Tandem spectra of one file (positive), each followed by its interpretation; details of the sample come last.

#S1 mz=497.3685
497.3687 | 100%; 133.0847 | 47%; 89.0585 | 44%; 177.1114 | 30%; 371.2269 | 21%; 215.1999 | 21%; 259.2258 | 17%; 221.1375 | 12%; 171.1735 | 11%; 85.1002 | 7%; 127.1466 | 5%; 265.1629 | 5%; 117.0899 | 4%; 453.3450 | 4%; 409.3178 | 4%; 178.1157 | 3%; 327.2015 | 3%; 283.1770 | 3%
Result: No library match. Formula: undetermined. By mass alone: 171.1735 C11H23O+, 127.1466 C9H19+, 89.0585 C4H9O2+, 85.1002 C6H13+. Often a marker: 89.0585 (polyethylene glycol unit); isomers are possible. Elutes at 7.6 min.

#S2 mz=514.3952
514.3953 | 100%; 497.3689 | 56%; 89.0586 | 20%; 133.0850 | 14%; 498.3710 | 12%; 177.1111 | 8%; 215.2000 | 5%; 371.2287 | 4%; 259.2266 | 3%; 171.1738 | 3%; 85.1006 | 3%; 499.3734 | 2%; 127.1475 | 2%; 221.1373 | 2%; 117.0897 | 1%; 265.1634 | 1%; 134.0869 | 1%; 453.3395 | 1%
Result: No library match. Formula: undetermined. By mass alone: 133.0850 C6H13O3+, 89.0586 C4H9O2+. Often a marker: 133.0850 (polyethylene glycol unit), 89.0586 (polyethylene glycol unit); isomers are possible. Elutes at 7.6 min.

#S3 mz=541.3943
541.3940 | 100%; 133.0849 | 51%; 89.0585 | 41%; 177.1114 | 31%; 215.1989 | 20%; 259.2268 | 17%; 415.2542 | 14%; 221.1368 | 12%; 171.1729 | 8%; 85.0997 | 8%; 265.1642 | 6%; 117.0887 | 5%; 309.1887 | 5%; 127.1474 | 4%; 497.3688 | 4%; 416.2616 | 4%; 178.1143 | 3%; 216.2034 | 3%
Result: Tentative composition C27H57O10+. Another ion of the same compound would help confirm this. Elutes at 7.6 min.
Peak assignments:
- 85.0997 C6H13+
- 89.0585 C4H9O2+
- 127.1474 C9H19+
- 133.0849 C6H13O3+
- 171.1729 C11H23O+
- 177.1114 C8H17O4+
- 215.1989 C13H27O2+
- 221.1368 C10H21O5+
- 309.1887 C14H29O7+
- 541.3940 C27H57O10+ precursor

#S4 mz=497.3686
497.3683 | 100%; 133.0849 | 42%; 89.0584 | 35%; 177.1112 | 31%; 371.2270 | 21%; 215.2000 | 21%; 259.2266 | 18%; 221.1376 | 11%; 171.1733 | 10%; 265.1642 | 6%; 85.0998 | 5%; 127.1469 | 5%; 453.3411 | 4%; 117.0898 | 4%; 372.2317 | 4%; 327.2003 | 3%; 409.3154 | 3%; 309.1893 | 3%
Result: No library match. Formula: undetermined. By mass alone: 171.1733 C11H23O+, 133.0849 C6H13O3+, 127.1469 C9H19+, 89.0584 C4H9O2+. Often a marker: 133.0849 (polyethylene glycol unit), 89.0584 (polyethylene glycol unit); isomers are possible. Elutes at 7.7 min.

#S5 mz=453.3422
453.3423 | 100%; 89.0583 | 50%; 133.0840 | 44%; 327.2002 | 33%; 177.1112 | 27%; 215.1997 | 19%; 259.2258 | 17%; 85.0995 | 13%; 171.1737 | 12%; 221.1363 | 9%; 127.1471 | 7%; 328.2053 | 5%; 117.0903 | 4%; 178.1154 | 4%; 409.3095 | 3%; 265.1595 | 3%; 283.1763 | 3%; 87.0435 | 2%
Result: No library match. Formula: undetermined. By mass alone: 171.1737 C11H23O+, 127.1471 C9H19+, 117.0903 C6H13O2+. Elutes at 7.7 min.

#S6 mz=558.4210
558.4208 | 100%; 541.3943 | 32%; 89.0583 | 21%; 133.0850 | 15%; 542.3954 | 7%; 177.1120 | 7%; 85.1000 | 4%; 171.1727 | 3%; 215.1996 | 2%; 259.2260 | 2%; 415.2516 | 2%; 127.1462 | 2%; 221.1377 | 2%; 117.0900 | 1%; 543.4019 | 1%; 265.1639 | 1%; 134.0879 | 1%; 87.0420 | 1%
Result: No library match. Formula: undetermined. By mass alone: 133.0850 C6H13O3+, 85.1000 C6H13+. Often a marker: 133.0850 (polyethylene glycol unit); isomers are possible. Elutes at 7.7 min.

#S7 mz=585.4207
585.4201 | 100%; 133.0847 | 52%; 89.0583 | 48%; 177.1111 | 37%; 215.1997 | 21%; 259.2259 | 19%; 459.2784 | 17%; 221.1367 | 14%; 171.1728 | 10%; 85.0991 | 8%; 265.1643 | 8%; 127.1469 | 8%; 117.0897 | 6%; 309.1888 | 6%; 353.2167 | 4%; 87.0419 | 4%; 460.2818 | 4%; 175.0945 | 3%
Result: Tentative composition C29H61O11+. Another ion of the same compound would help confirm this. Elutes at 7.7 min.
Peak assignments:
- 89.0583 C4H9O2+
- 117.0897 C6H13O2+
- 127.1469 C9H19+
- 133.0847 C6H13O3+
- 171.1728 C11H23O+
- 175.0945 C8H15O4+
- 177.1111 C8H17O4+
- 215.1997 C13H27O2+
- 221.1367 C10H21O5+
- 259.2259 C15H31O3+
- 309.1888 C14H29O7+
- 459.2784 C20H43O11+
- 585.4201 C29H61O11+ precursor

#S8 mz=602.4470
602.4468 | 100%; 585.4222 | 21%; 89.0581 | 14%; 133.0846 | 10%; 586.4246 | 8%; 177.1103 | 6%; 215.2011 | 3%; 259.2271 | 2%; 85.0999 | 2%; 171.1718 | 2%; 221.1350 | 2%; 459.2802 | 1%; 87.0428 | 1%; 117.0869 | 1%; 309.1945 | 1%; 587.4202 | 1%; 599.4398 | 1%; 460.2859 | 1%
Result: Tentative composition C29H64NO11+. This spectrum alone may not be enough to confirm it. Elutes at 7.7 min.

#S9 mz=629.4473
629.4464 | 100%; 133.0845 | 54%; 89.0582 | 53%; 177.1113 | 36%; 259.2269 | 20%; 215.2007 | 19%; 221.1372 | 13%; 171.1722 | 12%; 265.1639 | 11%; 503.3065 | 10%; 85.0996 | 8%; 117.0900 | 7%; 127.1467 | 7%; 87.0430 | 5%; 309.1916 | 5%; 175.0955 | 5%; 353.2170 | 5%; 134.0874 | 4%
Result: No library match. Ranked ion formulas (unconfirmed): C32H61N4O8+ 0.10. By mass alone: 127.1467 C9H19+, 117.0900 C6H13O2+, 87.0430 C4H7O2+. Elutes at 7.7 min.

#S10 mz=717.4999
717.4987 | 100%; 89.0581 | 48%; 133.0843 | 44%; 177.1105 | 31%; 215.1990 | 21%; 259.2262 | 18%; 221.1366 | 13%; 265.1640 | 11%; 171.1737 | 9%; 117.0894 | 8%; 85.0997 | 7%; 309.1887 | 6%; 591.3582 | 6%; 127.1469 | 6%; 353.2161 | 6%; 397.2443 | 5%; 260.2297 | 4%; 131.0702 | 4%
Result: Tentative composition C35H73O14+. Another ion of the same compound would help confirm this. Elutes at 7.7 min.
Peak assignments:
- 85.0997 C6H13+
- 117.0894 C6H13O2+
- 127.1469 C9H19+
- 131.0702 C6H11O3+
- 133.0843 C6H13O3+
- 171.1737 C11H23O+
- 177.1105 C8H17O4+
- 215.1990 C13H27O2+
- 221.1366 C10H21O5+
- 309.1887 C14H29O7+
- 353.2161 C16H33O8+
- 717.4987 C35H73O14+ precursor

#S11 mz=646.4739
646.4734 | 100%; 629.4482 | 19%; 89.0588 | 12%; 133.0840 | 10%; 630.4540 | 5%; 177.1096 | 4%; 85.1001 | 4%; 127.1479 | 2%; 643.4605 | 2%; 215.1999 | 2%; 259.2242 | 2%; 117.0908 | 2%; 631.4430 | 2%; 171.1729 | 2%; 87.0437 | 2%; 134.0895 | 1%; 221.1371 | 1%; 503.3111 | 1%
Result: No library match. Formula: undetermined. By mass alone: 127.1479 C9H19+, 117.0908 C6H13O2+, 89.0588 C4H9O2+, 87.0437 C4H7O2+, 85.1001 C6H13+. Often a marker: 89.0588 (polyethylene glycol unit); isomers are possible. Elutes at 7.7 min.

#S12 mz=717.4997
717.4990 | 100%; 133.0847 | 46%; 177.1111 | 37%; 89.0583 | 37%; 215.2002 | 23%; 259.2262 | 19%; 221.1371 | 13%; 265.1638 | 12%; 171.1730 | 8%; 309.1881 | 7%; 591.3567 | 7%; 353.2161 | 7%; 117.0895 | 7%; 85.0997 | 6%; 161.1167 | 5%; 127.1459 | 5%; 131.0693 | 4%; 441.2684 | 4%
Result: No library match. Formula: undetermined. By mass alone: 171.1730 C11H23O+, 161.1167 C8H17O3+, 131.0693 C6H11O3+. Elutes at 7.7 min.

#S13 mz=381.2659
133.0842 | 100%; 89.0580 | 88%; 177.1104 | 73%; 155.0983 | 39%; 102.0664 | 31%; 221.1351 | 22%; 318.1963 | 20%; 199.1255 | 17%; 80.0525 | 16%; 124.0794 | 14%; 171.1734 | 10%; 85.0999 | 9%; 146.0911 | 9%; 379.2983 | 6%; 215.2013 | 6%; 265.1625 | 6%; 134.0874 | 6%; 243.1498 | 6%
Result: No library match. Formula: undetermined. By mass alone: 171.1734 C11H23O+, 146.0911 C5H12N3O2+, 85.0999 C6H13+. Elutes at 7.8 min.

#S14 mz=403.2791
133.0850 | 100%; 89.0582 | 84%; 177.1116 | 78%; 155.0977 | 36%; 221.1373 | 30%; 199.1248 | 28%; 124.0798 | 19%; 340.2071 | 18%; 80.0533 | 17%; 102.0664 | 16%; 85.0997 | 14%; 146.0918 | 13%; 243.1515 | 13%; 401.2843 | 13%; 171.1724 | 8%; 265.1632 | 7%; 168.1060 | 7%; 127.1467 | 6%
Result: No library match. Formula: undetermined. By mass alone: 133.0850 C6H13O3+, 127.1467 C9H19+. Often a marker: 133.0850 (polyethylene glycol unit); isomers are possible. Elutes at 7.8 min.

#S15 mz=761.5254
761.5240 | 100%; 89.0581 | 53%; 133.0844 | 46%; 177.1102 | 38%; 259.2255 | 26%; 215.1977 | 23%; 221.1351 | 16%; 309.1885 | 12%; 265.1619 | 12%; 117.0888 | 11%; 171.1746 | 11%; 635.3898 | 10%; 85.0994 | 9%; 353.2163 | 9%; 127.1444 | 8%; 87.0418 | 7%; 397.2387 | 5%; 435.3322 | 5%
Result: Tentative composition C37H77O15+. Another ion of the same compound would help confirm this. Elutes at 7.8 min.
Peak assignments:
- 89.0581 C4H9O2+
- 133.0844 C6H13O3+
- 177.1102 C8H17O4+
- 259.2255 C15H31O3+
- 265.1619 C12H25O6+
- 309.1885 C14H29O7+
- 397.2387 C18H37O9+
- 761.5240 C37H77O15+ precursor

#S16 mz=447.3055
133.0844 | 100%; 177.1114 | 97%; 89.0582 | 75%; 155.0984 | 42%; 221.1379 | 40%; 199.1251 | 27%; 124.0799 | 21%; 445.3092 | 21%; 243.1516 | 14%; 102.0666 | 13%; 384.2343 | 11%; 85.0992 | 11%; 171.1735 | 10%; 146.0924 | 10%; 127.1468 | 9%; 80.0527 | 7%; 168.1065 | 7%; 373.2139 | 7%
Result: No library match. Formula: undetermined. By mass alone: 171.1735 C11H23O+, 127.1468 C9H19+. Elutes at 7.8 min.

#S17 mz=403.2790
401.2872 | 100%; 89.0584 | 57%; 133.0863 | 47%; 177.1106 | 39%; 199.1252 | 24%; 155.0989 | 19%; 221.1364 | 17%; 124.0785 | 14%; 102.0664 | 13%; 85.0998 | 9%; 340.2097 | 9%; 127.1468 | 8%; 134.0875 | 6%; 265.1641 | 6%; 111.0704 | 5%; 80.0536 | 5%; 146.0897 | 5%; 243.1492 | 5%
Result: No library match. Formula: undetermined. By mass alone: 127.1468 C9H19+, 89.0584 C4H9O2+. Often a marker: 89.0584 (polyethylene glycol unit); isomers are possible. Elutes at 7.8 min.

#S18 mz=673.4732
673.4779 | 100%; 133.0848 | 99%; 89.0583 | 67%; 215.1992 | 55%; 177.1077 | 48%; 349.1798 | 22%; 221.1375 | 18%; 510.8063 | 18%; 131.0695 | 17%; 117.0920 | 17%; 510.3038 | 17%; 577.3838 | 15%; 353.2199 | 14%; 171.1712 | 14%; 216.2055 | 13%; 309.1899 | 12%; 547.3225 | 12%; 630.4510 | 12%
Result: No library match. Formula: undetermined. By mass alone: 133.0848 C6H13O3+, 131.0695 C6H11O3+. Often a marker: 133.0848 (polyethylene glycol unit); isomers are possible. Elutes at 7.8 min.

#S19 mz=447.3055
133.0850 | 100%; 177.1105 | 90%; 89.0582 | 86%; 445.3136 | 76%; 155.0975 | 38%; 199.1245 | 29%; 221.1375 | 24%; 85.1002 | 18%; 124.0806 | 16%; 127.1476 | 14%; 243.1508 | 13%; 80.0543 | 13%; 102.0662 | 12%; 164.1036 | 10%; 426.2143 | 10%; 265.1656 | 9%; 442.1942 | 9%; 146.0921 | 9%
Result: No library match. Formula: undetermined. By mass alone: 133.0850 C6H13O3+, 127.1476 C9H19+, 85.1002 C6H13+. Often a marker: 133.0850 (polyethylene glycol unit); isomers are possible. Elutes at 7.8 min.

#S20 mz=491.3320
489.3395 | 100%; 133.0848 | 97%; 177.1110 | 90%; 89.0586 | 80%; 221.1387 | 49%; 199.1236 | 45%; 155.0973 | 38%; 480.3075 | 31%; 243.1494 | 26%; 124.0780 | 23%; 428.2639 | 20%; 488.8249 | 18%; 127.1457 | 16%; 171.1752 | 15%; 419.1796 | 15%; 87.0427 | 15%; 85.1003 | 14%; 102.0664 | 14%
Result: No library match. Formula: undetermined. By mass alone: 133.0848 C6H13O3+, 89.0586 C4H9O2+, 85.1003 C6H13+. Often a marker: 133.0848 (polyethylene glycol unit), 89.0586 (polyethylene glycol unit); isomers are possible. Elutes at 7.8 min.

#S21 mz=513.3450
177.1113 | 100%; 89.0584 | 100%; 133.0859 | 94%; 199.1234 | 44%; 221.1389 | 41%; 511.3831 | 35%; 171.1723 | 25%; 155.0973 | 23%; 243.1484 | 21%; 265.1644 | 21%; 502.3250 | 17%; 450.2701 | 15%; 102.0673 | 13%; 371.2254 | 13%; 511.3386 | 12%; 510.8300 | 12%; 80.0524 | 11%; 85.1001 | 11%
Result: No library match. Formula: undetermined. By mass alone: 89.0584 C4H9O2+, 85.1001 C6H13+. Often a marker: 89.0584 (polyethylene glycol unit); isomers are possible. Elutes at 7.8 min.

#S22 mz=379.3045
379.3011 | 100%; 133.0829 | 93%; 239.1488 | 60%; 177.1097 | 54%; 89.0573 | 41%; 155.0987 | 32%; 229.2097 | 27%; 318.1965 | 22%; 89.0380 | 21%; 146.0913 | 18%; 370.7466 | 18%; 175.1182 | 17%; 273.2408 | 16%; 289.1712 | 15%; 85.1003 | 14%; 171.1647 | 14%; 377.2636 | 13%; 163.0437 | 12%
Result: Ion C20H43O6+, likely [M+H]+ of C20H42O6; structure open. Some main peaks are unassigned, so the spectrum may be mixed. Elutes at 7.9 min.

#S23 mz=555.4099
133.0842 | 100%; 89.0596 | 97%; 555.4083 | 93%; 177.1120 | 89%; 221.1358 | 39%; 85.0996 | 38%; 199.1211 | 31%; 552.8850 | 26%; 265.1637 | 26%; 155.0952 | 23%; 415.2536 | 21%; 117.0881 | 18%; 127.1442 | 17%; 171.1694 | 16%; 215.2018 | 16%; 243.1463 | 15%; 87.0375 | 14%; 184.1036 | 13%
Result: Tentative composition C28H59O10+. Elutes at 7.9 min.

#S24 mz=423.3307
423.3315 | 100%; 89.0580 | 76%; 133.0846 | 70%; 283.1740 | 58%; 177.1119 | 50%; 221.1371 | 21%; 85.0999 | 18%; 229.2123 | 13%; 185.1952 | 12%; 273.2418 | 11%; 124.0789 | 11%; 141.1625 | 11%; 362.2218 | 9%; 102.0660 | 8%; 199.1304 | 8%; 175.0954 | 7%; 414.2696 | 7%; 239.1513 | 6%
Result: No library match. Formula: undetermined. By mass alone: 141.1625 C10H21+, 85.0999 C6H13+. Elutes at 7.9 min.

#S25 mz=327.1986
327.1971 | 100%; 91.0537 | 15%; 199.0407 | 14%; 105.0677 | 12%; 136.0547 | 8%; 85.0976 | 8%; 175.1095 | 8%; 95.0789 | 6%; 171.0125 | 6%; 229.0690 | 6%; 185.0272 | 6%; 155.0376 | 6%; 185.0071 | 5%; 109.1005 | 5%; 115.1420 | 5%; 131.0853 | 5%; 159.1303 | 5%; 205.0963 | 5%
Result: Tentative composition C18H31O3S+. Elutes at 7.9 min.

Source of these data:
Organism listed for the study: Sediment community
Instrument: maXis
Study design: Standards and controls accompanying a study of the metabolome of Belizean sediment. The runs include pure compound standards, a resin blank and sediment extracts made with different solvents.
Sample metadata: method: maXis; extract: methanol; material: sediment extract
Data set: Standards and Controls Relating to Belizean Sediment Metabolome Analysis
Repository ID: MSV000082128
